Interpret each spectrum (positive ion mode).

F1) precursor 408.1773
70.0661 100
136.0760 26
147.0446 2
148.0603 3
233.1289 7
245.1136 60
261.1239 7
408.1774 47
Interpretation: Assigned ions: 245.1136 C10H17N2O5+, 136.0760 C8H10NO+, 70.0661 C4H8N+. Likely Tyr-Pro-Glu, NC(Cc1ccc(O)cc1)C(=O)N1CCCC1C(=O)NC(CCC(=O)O)C(=O)O or a close isomer (C19H25N3O7, [M+H]+). RT 0.8 min.
Possible structures for C19H25N3O7 [M+H]+ (probability): Tyr-Pro-Glu, NC(Cc1ccc(O)cc1)C(=O)N1CCCC1C(=O)NC(CCC(=O)O)C(=O)O: 0.77; something else: 0.23

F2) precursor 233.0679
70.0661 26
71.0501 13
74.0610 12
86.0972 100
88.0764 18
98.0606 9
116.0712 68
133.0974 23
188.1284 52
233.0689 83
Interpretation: Small ions: 133.0974 C5H13N2O2+, 116.0712 C5H10NO2+, 98.0606 C5H8NO+, 88.0764 C4H10NO+, 86.0972 C5H12N+. RT 0.9 min.

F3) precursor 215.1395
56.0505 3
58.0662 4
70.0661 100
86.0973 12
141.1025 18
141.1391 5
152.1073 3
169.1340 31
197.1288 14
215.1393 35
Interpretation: Precursor loses H2O to 197.1288, CH2O2 to 169.1340, C5H7NO3 to 86.0973. Fragments: 197.1288 C10H17N2O2+, 169.1340 C9H17N2O+, 141.1391 C8H17N2+, 141.1025 C7H13N2O+, 86.0973 C5H12N+, 70.0661 C4H8N+. Ion C10H19N2O3+, likely [M+H]+ of C10H18N2O3; structure open. RT 0.9 min.

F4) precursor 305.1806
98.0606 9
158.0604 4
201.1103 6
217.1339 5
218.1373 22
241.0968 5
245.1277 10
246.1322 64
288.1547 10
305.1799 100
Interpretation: Precursor loses NH3 to 288.1547. Ion formula C15H22N5O2+; adduct and structure open. The selected precursor is its M+1 isotope peak. RT 0.9 min.

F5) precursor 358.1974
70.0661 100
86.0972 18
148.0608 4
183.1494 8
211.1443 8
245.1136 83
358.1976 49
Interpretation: Fragments: 245.1136 C10H17N2O5+, 86.0972 C5H12N+, 70.0661 C4H8N+. [M+H]+ of C16H27N3O6; a weak lead is Ile-Pro-Glu, CCC(C)C(N)C(=O)N1CCCC1C(=O)NC(CCC(=O)O)C(=O)O or something close to it. RT 0.9 min.
Possible structures for C16H27N3O6 [M+H]+ (probability): Ile-Pro-Glu, CCC(C)C(N)C(=O)N1CCCC1C(=O)NC(CCC(=O)O)C(=O)O: 0.13; Leu-Pro-Glu, CC(C)CC(N)C(=O)N1CCCC1C(=O)NC(CCC(=O)O)C(=O)O: 0.10; something else: 0.77

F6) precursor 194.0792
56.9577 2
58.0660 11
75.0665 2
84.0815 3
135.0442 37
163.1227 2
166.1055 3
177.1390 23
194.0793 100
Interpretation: Ion C8H13NNaO3+, likely [M+Na]+ of C8H13NO3; structure open. Class: Carboxylic acids and derivatives. Another ion of the same compound would help confirm this. RT 0.9 min.

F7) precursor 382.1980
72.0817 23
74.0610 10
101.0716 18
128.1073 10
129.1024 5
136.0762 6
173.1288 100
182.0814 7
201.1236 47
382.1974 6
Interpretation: Peaks explained: 201.1236 C9H17N2O3+, 173.1288 C8H17N2O2+, 72.0817 C4H10N+. [M+H]+ of C18H27N3O6; a weak lead is Thr-Val-Tyr, CC(C)C(NC(=O)C(N)C(C)O)C(=O)NC(Cc1ccc(O)cc1)C(=O)O or something close to it. RT 0.9 min.
Possible structures for C18H27N3O6 [M+H]+ (probability): Thr-Val-Tyr, CC(C)C(NC(=O)C(N)C(C)O)C(=O)NC(Cc1ccc(O)cc1)C(=O)O: 0.20; Val-Thr-Tyr, CC(C)C(N)C(=O)NC(C(=O)NC(Cc1ccc(O)cc1)C(=O)O)C(C)O: 0.05; Ser-Ile-Tyr, CCC(C)C(NC(=O)C(N)CO)C(=O)NC(Cc1ccc(O)cc1)C(=O)O: 0.05; something else: 0.70

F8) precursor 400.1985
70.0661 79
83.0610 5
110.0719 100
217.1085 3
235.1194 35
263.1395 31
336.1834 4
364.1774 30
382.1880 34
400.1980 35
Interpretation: Precursor loses H2O to 382.1880, 2 H2O to 364.1774. Fragment formulas: 110.0719 C5H8N3+, 70.0661 C4H8N+. Likely NC(Cc1cnc[nH]1)C(=O)N1CCCC1C(=O)NC(Cc1ccccc1)C(=O)O or a close isomer (C20H25N5O4, [M+H]+). Class: Polypeptides. RT 1.0 min.
Possible structures for C20H25N5O4 [M+H]+ (probability): NC(Cc1cnc[nH]1)C(=O)N1CCCC1C(=O)NC(Cc1ccccc1)C(=O)O: 0.77; something else: 0.23

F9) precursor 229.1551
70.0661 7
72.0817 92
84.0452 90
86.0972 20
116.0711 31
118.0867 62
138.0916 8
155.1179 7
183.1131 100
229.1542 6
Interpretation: Precursor loses C2H6O to 183.1131. Fragment formulas: 183.1131 C9H15N2O2+, 118.0867 C5H12NO2+, 116.0711 C5H10NO2+, 86.0972 C5H12N+, 84.0452 C4H6NO+, 72.0817 C4H10N+. Ion C11H21N2O3+, likely [M+H]+ of C11H20N2O3; structure open. Class: Carboxylic acids and derivatives. RT 1.0 min.

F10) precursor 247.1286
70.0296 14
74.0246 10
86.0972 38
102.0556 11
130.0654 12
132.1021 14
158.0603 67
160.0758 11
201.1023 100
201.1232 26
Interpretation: Precursor loses CH2O2 to 201.1232. Peaks explained: 201.1232 C9H17N2O3+, 158.0603 C10H8NO+, 132.1021 C6H14NO2+, 86.0972 C5H12N+. Ion C10H19N2O5+, likely [M+H]+ of C10H18N2O5; structure open. RT 1.0 min.

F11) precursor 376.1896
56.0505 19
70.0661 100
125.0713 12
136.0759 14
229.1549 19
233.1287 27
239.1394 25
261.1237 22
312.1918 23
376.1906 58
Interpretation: Fragments: 312.1918 C15H26N3O4+, 261.1237 C14H17N2O3+, 239.1394 C12H19N2O3+, 233.1287 C13H17N2O2+, 70.0661 C4H8N+, 56.0505 C3H6N+. Ion C16H30N3O5S+, likely [M+H]+ of C16H29N3O5S; structure open. RT 1.0 min.

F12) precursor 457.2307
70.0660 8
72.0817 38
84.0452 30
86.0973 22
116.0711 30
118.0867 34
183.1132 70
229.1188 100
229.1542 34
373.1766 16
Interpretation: Ion formula probably C20H33N4O8+. RT 1.0 min.

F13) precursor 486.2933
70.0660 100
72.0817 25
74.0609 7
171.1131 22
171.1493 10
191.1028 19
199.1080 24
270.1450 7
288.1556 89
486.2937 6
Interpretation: Small ions: 171.1131 C8H15N2O2+, 74.0609 C3H8NO+. RT 1.0 min.

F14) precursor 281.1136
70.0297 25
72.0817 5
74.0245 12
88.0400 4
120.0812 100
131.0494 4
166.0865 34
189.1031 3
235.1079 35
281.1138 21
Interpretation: Precursor loses CH2O2 to 235.1079. Main product ions: 235.1079 C12H15N2O3+, 120.0812 C8H10N+. [M+H]+ of C13H16N2O5; best candidate, uncertain: beta-aspartyl-phenylalanine, NC(CC(=O)NC(Cc1ccccc1)C(=O)O)C(=O)O. RT 1.0 min.
Possible structures for C13H16N2O5 [M+H]+ (probability): beta-aspartyl-phenylalanine, NC(CC(=O)NC(Cc1ccccc1)C(=O)O)C(=O)O: 0.62; Asp-Phe, NC(CC(=O)O)C(=O)NC(Cc1ccccc1)C(=O)O: 0.05; something else: 0.33

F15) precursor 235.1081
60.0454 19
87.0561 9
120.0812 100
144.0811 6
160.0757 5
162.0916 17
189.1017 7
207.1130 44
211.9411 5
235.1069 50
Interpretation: Precursor loses CO to 207.1130. Main product ions: 207.1130 C11H15N2O2+, 162.0916 C10H12NO+, 144.0811 C10H10N+, 120.0812 C8H10N+, 87.0561 C3H7N2O+, 60.0454 C2H6NO+. [M+H]+ of C12H14N2O3; a weak lead is CYCLO(-PHE-SER), O=C1NC(Cc2ccccc2)C(=O)NC1CO or something close to it. Class: Carboxylic acids and derivatives. RT 1.0 min.
Possible structures (probability): CYCLO(-PHE-SER), O=C1NC(Cc2ccccc2)C(=O)NC1CO as [M+H]+: 0.63; Ser-phe, NC(CO)C(=O)NC(Cc1ccccc1)C(=O)O as [M+H-H2O]+: 0.06; something else: 0.31

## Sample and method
Organism or sample type: Pseudomonas aeruginosa
Instrument: Q Exactive Focus
Preparation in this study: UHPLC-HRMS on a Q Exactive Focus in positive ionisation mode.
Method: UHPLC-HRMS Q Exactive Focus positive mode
Genotype: M1 mutant
Strain: PA14
Dataset: PA M1 PA14 dataset workshop material
Tags: workshop, pseudomonas aeruginosa
